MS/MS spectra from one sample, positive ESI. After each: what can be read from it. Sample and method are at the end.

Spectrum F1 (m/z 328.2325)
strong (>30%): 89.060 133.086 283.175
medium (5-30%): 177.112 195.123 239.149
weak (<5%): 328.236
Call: Tentatively CCOCCOCCOCCOCCOCCOCCO (C14H30O7, [M+NH4]+). Likely class: Organooxygen compounds. (p = 0.63). tR 174 s.
Ranked candidates for C14H30O7 [M+NH4]+: CCOCCOCCOCCOCCOCCOCCO (63%) | something else (37%)
Annotated peaks: 89.060 = C4H9O2+ | 133.086 = C6H13O3+ | 177.112 = C8H17O4+ | 195.123 = C8H19O5+ | 239.149 = C10H23O6+ | 283.175 = C12H27O7+ | 328.236 = precursor

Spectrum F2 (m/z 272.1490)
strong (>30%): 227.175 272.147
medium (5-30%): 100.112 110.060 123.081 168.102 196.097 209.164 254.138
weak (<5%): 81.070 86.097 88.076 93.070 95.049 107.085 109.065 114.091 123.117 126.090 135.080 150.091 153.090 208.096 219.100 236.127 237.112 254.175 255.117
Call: Neutral losses: H2O to 254.138. Fragments with one fitting formula: 150.091 C9H12NO+, 114.091 C6H12NO+, 110.060 C6H8NO+, 109.065 C7H9O+, 107.085 C8H11+, 100.112 C6H14N+, 95.049 C6H7O+, 93.070 C7H9+, 86.097 C5H12N+, 81.070 C6H9+. Formula: undetermined. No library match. tR 174 s.

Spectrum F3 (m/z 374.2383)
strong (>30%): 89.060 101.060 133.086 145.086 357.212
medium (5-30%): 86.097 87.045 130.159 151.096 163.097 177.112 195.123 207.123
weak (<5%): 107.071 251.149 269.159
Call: [M+NH4]+ of C15H32O9; a weak lead is 1,3-bis[2-[2-(2-hydroxyethoxy)ethoxy]ethoxy]propan-2-ol, OCCOCCOCCOCC(O)COCCOCCOCCO or something close to it. Likely class: Glycerolipids. (p = 0.50). tR 178 s.
Ranked candidates for C15H32O9 [M+NH4]+: 1,3-bis[2-[2-(2-hydroxyethoxy)ethoxy]ethoxy]propan-2-ol, OCCOCCOCCOCC(O)COCCOCCOCCO (32%) | OCCOCCOCC(COCCOCCO)OCCOCCO (7%) | OCCOCCOCCOCCOCCOCCOCC(O)CO (4%) | something else (57%)
Annotated peaks: 87.045 = C4H7O2+ | 89.060 = C4H9O2+ | 101.060 = C5H9O2+ | 107.071 = C4H11O3+ | 133.086 = C6H13O3+ | 145.086 = C7H13O3+ | 151.096 = C6H15O4+ | 163.097 = C7H15O4+ | 177.112 = C8H17O4+ | 195.123 = C8H19O5+ | 269.159 = C11H25O7+ | 357.212 = C15H33O9+

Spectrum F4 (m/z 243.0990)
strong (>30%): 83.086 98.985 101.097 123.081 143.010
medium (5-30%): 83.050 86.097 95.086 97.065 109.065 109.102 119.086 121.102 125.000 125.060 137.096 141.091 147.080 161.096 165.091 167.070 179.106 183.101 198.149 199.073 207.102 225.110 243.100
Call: Fragments with one fitting formula: 161.096 C11H13O+, 147.080 C10H11O+, 141.091 C8H13O2+, 125.060 C7H9O2+, 119.086 C9H11+, 109.102 C8H13+, 109.065 C7H9O+, 101.097 C6H13O+, 97.065 C6H9O+, 95.086 C7H11+, 86.097 C5H12N+, 83.086 C6H11+, 83.050 C5H7O+. Formula: undetermined. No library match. tR 181 s.

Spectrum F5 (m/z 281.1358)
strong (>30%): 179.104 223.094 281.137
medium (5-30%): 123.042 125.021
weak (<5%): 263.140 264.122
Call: Likely formula C13H22O5 ([M+Na]+, ion C13H22NaO5+). (p = 0.83). tR 183 s.
Annotated peaks: 123.042 = C5H8NaO2+ | 125.021 = C4H6NaO3+ | 179.104 = C9H16NaO2+ | 223.094 = C10H16NaO4+ | 281.137 = precursor

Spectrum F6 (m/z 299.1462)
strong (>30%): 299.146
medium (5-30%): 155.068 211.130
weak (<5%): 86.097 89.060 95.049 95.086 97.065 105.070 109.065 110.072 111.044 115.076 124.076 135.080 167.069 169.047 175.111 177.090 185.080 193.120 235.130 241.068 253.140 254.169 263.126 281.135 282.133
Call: Best ion formula, uncertain: C13H24NaO6+. (p = 0.61). tR 185 s.
Annotated peaks: 89.060 = C4H9O2+ | 95.049 = C6H7O+ | 95.086 = C7H11+ | 97.065 = C6H9O+ | 105.070 = C8H9+ | 109.065 = C7H9O+ | 111.044 = C6H7O2+ | 115.076 = C6H11O2+ | 135.080 = C9H11O+ | 155.068 = C6H12NaO3+ | 167.069 = C7H12NaO3+ | 169.047 = C6H10NaO4+ | 177.090 = C9H14NaO2+ | 193.120 = C10H18NaO2+ | 211.130 = C10H20NaO3+ | 235.130 = C12H20NaO3+ | 241.068 = C9H14NaO6+ | 299.146 = precursor

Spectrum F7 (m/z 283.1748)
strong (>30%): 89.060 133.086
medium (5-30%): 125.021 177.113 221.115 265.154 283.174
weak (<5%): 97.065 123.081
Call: [M+H]+ of C12H26O7, probably Hexaethylene glycol, OCCOCCOCCOCCOCCOCCO. Likely class: Organooxygen compounds. (p = 0.79). tR 186 s.
Ranked candidates for C12H26O7 [M+H]+: Hexaethylene glycol, OCCOCCOCCOCCOCCOCCO (79%) | something else (21%)
Annotated peaks: 89.060 = C4H9O2+ | 97.065 = C6H9O+ | 133.086 = C6H13O3+ | 177.113 = C8H17O4+ | 283.174 = precursor

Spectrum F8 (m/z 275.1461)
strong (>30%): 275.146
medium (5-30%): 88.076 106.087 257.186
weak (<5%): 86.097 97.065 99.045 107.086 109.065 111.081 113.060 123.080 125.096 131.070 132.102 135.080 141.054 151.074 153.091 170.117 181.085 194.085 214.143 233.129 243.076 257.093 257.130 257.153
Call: Fragments with one fitting formula: 135.080 C9H11O+, 132.102 C6H14NO2+, 125.096 C8H13O+, 111.081 C7H11O+, 109.065 C7H9O+, 107.086 C8H11+, 106.087 C4H12NO2+, 97.065 C6H9O+. Formula: undetermined. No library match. tR 189 s.

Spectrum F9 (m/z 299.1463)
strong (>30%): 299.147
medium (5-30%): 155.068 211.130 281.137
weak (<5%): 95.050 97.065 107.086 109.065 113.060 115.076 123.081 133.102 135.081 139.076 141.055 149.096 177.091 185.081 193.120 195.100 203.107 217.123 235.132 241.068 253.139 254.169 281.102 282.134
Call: Best ion formula, uncertain: C13H24NaO6+. (p = 0.61). tR 191 s.
Annotated peaks: 95.050 = C6H7O+ | 97.065 = C6H9O+ | 107.086 = C8H11+ | 109.065 = C7H9O+ | 113.060 = C6H9O2+ | 115.076 = C6H11O2+ | 133.102 = C10H13+ | 135.081 = C9H11O+ | 139.076 = C8H11O2+ | 141.055 = C7H9O3+ | 149.096 = C10H13O+ | 155.068 = C6H12NaO3+ | 177.091 = C11H13O2+ | 185.081 = C9H13O4+ | 193.120 = C10H18NaO2+ | 195.100 = C9H16NaO3+ | 203.107 = C13H15O2+ | 211.130 = C10H20NaO3+ | 241.068 = C9H14NaO6+ | 281.137 = C13H22NaO5+ | 299.147 = precursor

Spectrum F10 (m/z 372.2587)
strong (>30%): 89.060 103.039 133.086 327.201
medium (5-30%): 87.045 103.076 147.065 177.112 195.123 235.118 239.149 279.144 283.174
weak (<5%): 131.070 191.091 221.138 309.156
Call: Likely formula C16H34O8 ([M+NH4]+, ion C16H38NO8+). (p = 0.83). tR 200 s.
Ranked candidates for C16H34O8 [M+NH4]+: CCOCCOCCOCCOCCOCCOCCOCCO (13%) | something else (87%)
Annotated peaks: 87.045 = C4H7O2+ | 89.060 = C4H9O2+ | 103.039 = C4H7O3+ | 103.076 = C5H11O2+ | 131.070 = C6H11O3+ | 133.086 = C6H13O3+ | 147.065 = C6H11O4+ | 177.112 = C8H17O4+ | 191.091 = C8H15O5+ | 195.123 = C8H19O5+ | 239.149 = C10H23O6+ | 327.201 = C14H31O8+

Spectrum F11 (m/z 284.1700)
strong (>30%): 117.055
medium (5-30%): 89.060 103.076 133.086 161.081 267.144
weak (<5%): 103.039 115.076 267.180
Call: Tentatively COC(=O)COCCOCCOCCOCCO (C11H22O7, [M+NH4]+). Likely class: Carboxylic acids and derivatives. (p = 0.69). tR 201 s.
Ranked candidates for C11H22O7 [M+NH4]+: COC(=O)COCCOCCOCCOCCO (69%) | something else (31%)
Annotated peaks: 89.060 = C4H9O2+ | 103.039 = C4H7O3+ | 103.076 = C5H11O2+ | 115.076 = C6H11O2+ | 117.055 = C5H9O3+ | 133.086 = C6H13O3+ | 267.144 = C11H23O7+

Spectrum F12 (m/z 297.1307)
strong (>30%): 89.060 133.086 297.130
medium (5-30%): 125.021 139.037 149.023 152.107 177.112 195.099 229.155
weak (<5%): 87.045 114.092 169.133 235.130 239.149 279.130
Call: Likely formula C13H22O6 ([M+Na]+, ion C13H22NaO6+). A better scan would help confirm this. (p = 0.84). tR 202 s.
Annotated peaks: 87.045 = C4H7O2+ | 89.060 = C4H9O2+ | 125.021 = C4H6NaO3+ | 133.086 = C6H13O3+ | 139.037 = C5H8NaO3+ | 149.023 = C8H5O3+ | 177.112 = C8H17O4+ | 195.099 = C9H16NaO3+ | 297.130 = precursor

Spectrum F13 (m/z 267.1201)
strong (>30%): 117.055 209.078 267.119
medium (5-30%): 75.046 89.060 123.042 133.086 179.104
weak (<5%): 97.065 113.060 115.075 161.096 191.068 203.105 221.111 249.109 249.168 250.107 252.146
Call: Fragments with one fitting formula: 133.086 C6H13O3+, 117.055 C5H9O3+, 115.075 C6H11O2+, 113.060 C6H9O2+, 97.065 C6H9O+, 89.060 C4H9O2+. Possible markers: 133.086 (polyethylene glycol unit), 89.060 (polyethylene glycol unit). Formula candidates: C12H20NaO5+ (score 0.37, explains 69%). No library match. tR 207 s.

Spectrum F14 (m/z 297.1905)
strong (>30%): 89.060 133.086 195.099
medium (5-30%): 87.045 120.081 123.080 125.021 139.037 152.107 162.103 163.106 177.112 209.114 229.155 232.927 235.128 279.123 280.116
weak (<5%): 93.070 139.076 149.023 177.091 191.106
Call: Fragments with one fitting formula: 162.103 C9H12N3+, 133.086 C6H13O3+, 120.081 C8H10N+, 89.060 C4H9O2+, 87.045 C4H7O2+. Possible markers: 133.086 (polyethylene glycol unit), 89.060 (polyethylene glycol unit). Formula: undetermined. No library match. tR 207 s.

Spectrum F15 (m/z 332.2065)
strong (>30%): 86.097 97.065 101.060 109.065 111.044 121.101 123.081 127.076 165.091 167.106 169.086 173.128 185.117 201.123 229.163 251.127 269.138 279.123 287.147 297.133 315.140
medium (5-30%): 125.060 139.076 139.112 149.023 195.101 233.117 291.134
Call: Best ion formula, uncertain: C16H30NO6+. The call may need more than this one scan. (p = 0.55). tR 208 s.
Annotated peaks: 97.065 = C6H9O+ | 101.060 = C5H9O2+ | 109.065 = C7H9O+ | 111.044 = C6H7O2+ | 125.060 = C7H9O2+ | 127.076 = C7H11O2+ | 139.076 = C8H11O2+ | 139.112 = C9H15O+ | 149.023 = C8H5O3+ | 165.091 = C10H13O2+ | 167.106 = C10H15O2+ | 169.086 = C9H13O3+ | 185.117 = C10H17O3+ | 233.117 = C14H17O3+ | 251.127 = C14H19O4+ | 269.138 = C14H21O5+

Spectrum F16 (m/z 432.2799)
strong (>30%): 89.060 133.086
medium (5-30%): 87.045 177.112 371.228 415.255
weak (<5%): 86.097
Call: [M+NH4]+ of C18H38O10, probably Nonaethylene glycol, OCCOCCOCCOCCOCCOCCOCCOCCOCCO. Likely class: Organooxygen compounds. (p = 0.87). tR 211 s.
Ranked candidates for C18H38O10 [M+NH4]+: Nonaethylene glycol, OCCOCCOCCOCCOCCOCCOCCOCCOCCO (87%) | something else (13%)
Annotated peaks: 87.045 = C4H7O2+ | 89.060 = C4H9O2+ | 133.086 = C6H13O3+ | 177.112 = C8H17O4+ | 371.228 = C16H35O9+ | 415.255 = C18H39O10+

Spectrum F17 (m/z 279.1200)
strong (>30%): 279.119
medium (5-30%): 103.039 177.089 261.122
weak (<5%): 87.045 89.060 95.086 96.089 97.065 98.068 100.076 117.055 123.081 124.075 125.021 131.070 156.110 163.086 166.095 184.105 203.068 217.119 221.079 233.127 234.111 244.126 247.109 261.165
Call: Fragments with one fitting formula: 117.055 C5H9O3+, 103.039 C4H7O3+, 100.076 C5H10NO+, 97.065 C6H9O+, 95.086 C7H11+, 89.060 C4H9O2+, 87.045 C4H7O2+. Possible markers: 89.060 (polyethylene glycol unit). Formula: undetermined. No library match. tR 212 s.

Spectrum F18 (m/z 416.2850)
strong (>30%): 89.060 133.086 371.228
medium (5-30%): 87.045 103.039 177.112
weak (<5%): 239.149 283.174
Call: Likely formula C18H38O9 ([M+NH4]+, ion C18H42NO9+). Likely class: Organooxygen compounds. (p = 0.83). tR 217 s.
Ranked candidates for C18H38O9 [M+NH4]+: 3,6,9,12,15,18,21,24-octaoxahexacosan-1-ol, CCOCCOCCOCCOCCOCCOCCOCCOCCO (41%) | something else (59%)
Annotated peaks: 87.045 = C4H7O2+ | 89.060 = C4H9O2+ | 103.039 = C4H7O3+ | 133.086 = C6H13O3+ | 177.112 = C8H17O4+ | 239.149 = C10H23O6+ | 371.228 = C16H35O9+

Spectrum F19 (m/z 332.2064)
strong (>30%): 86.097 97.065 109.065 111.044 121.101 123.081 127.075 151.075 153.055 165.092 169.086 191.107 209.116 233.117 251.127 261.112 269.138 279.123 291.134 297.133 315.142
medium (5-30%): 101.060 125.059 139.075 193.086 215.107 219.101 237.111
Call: Best ion formula, uncertain: C16H30NO6+. The call may need more than this one scan. (p = 0.58). tR 217 s.
Annotated peaks: 97.065 = C6H9O+ | 101.060 = C5H9O2+ | 109.065 = C7H9O+ | 111.044 = C6H7O2+ | 125.059 = C7H9O2+ | 127.075 = C7H11O2+ | 139.075 = C8H11O2+ | 151.075 = C9H11O2+ | 153.055 = C8H9O3+ | 165.092 = C10H13O2+ | 169.086 = C9H13O3+ | 215.107 = C14H15O2+ | 233.117 = C14H17O3+ | 251.127 = C14H19O4+ | 269.138 = C14H21O5+

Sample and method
Source given for the study: environmental samples
Mass spectrometer: Q Exactive
Preparation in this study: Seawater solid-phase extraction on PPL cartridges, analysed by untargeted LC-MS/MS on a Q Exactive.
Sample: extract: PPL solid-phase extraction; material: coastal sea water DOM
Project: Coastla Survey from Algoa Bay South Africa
